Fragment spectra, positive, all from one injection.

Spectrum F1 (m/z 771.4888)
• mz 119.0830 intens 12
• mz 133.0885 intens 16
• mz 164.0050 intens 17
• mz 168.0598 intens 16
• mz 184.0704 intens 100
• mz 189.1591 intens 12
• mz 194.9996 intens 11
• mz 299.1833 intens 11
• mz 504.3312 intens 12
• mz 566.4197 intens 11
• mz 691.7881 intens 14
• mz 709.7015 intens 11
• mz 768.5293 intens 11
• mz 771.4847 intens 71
Ion formula probably C40H72N2O10P+. RT 7.1 min.

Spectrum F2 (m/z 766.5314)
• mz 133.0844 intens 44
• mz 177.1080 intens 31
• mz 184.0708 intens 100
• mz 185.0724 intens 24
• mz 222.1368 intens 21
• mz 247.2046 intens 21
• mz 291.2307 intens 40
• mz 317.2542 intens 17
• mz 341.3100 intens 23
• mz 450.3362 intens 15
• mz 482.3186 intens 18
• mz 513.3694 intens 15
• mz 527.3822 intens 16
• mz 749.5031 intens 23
Ion formula probably C43H77NO8P+. RT 7.1 min.

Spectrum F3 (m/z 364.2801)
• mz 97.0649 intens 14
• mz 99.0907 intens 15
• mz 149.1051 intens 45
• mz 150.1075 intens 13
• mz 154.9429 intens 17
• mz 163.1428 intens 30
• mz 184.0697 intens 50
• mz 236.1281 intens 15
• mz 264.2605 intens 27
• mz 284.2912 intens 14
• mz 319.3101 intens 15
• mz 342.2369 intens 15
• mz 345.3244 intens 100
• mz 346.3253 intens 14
Low-mass fragments fit 163.1428 C7H19N2O2+, 99.0907 C5H11N2+, 97.0649 C6H9O+. RT 7.2 min.

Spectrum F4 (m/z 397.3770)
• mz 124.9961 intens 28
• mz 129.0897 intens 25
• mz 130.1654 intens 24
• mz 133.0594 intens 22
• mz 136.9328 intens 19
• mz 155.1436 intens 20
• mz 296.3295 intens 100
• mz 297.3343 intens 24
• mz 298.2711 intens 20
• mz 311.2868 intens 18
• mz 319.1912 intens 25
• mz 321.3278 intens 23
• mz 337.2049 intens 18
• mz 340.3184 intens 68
Low-mass fragments fit 155.1436 C10H19O+. Candidate ion formulas, none certain: C24H49N2O2+ 0.22. RT 7.5 min.

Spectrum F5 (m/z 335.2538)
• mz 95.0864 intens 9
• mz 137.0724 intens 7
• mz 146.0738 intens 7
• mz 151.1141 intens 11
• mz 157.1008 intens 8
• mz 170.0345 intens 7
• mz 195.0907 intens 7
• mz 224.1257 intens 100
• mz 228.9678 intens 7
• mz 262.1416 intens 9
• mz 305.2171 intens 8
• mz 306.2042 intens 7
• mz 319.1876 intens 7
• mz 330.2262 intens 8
No annotation. RT 7.9 min.

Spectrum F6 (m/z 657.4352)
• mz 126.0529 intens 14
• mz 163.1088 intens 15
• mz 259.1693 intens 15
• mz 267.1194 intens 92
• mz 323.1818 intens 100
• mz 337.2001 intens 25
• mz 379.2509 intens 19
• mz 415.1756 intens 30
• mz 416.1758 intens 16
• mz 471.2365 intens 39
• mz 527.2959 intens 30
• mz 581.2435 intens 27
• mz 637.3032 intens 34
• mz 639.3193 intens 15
Unknown. RT 8.3 min.

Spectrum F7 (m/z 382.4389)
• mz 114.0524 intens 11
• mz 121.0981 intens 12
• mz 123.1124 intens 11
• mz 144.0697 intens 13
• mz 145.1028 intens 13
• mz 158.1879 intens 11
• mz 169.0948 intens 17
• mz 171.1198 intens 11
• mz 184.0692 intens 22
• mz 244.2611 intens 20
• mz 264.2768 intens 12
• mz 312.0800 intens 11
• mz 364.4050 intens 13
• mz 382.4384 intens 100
Ion formula probably C26H56N+. A better scan would help confirm this. Much of the strong signal is not assigned to this ion. RT 9.0 min.

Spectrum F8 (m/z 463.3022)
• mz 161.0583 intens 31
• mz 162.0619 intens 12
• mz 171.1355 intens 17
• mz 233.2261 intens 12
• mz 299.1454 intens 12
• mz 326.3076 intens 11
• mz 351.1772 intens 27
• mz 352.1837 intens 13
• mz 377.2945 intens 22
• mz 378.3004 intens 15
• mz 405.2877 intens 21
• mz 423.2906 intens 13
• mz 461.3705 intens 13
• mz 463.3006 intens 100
Ion formula probably C27H43O6+. RT 9.1 min.

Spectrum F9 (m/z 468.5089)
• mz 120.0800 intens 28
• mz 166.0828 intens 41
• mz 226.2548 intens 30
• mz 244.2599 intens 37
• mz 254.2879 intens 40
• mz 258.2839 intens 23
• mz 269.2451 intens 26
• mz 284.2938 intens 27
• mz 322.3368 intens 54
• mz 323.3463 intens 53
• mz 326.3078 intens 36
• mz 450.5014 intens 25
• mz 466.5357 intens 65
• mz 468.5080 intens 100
Losses from the precursor: H2O to 450.5014. Low-mass fragments fit 120.0800 C8H10N+. Often a marker: 120.0800 (phenylalanine immonium); isomers are possible. RT 9.5 min.

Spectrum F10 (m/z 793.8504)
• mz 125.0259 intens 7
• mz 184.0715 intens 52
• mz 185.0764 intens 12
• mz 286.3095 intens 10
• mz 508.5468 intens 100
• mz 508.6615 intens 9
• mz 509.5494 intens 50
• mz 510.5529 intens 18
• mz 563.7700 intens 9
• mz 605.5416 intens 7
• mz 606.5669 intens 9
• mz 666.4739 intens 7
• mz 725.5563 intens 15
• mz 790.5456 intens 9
Unknown. RT 10.1 min.

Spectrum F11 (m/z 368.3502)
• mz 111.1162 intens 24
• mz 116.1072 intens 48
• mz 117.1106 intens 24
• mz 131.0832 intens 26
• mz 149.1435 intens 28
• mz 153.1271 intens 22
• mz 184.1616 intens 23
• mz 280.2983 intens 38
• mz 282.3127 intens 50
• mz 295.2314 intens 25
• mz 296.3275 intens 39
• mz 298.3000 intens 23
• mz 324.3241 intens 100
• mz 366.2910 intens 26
The ion is C23H46NO2+. RT 10.1 min.

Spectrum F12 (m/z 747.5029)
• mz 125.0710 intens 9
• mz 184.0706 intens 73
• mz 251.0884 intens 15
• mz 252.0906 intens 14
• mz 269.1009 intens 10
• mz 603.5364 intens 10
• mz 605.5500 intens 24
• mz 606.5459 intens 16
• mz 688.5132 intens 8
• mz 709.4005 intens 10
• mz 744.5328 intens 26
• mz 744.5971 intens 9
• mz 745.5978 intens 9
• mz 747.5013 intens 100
Low-mass fragments fit 125.0710 C6H9N2O+. RT 10.3 min.

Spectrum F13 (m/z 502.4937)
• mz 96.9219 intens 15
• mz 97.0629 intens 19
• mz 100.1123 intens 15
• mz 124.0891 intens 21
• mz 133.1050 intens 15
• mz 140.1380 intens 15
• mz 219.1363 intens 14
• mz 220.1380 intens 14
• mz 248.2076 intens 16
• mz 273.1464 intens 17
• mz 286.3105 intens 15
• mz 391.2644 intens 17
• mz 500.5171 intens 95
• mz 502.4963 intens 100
Ion formula probably C32H65NNaO+. Another ion of the same compound would help confirm this. Much of the strong signal is not assigned to this ion. RT 10.5 min.

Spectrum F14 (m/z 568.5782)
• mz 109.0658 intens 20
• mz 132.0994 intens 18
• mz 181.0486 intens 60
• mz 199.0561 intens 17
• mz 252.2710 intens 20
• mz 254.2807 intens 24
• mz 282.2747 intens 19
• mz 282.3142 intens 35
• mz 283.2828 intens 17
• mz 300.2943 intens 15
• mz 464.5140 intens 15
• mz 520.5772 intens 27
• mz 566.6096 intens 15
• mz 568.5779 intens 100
Losses from the precursor: CH4S to 520.5772. RT 10.7 min.

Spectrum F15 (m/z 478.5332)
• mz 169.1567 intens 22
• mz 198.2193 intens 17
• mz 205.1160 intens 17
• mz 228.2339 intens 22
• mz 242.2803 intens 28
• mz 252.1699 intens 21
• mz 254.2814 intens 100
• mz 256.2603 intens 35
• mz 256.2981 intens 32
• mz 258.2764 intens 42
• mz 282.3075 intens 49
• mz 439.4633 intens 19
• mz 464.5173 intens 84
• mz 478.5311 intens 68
Ion formula probably C33H68N+. Much of the strong signal is not assigned to this ion. RT 11.8 min.

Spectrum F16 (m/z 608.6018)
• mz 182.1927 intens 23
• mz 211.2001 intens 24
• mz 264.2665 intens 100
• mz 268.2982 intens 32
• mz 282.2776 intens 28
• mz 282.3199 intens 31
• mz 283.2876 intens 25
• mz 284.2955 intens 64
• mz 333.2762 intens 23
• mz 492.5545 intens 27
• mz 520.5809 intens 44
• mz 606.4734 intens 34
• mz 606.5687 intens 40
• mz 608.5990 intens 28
Candidate ion formulas, none certain: C38H78N3O2+ 0.37. RT 12.5 min.

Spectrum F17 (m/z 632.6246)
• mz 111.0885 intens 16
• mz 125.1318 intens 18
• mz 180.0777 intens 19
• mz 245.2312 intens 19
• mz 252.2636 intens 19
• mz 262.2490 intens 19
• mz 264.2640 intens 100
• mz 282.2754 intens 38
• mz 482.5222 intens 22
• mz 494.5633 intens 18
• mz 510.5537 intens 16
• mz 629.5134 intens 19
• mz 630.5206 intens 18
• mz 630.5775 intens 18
Low-mass fragments fit 125.1318 C9H17+. RT 12.7 min.

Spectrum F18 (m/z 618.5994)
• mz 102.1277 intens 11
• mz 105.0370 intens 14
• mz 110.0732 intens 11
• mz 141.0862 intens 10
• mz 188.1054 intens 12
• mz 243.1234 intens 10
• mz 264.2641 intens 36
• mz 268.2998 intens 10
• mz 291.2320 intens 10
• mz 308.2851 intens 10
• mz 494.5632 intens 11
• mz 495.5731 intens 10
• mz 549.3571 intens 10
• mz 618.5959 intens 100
Low-mass fragments fit 102.1277 C6H16N+. RT 12.9 min.

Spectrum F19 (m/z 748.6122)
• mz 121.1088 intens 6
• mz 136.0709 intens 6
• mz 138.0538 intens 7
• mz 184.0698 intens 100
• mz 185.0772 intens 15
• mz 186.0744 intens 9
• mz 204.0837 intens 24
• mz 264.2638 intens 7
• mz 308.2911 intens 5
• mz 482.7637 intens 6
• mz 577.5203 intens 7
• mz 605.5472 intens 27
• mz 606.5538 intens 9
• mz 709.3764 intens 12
Ion formula probably C42H87NO7P+. RT 13.3 min.

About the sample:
Source: Homo sapiens
Mass spectrometer: maXis
Study design: Sputum from cystic fibrosis patients was cultured at different pH values (5 to 8.5) to see how pH changes the sputum metabolome. Each patient sample is compared across the pH series, with uncultured sputum and a control series (Con) also included.
Treatment: culture in medium at set pH
Dose: pH 8.5
Material: cystic fibrosis sputum
Clinical group: cystic fibrosis
Dataset: WinCF pH Experiment Dec 2015
Keywords: Cystic Fibrosis
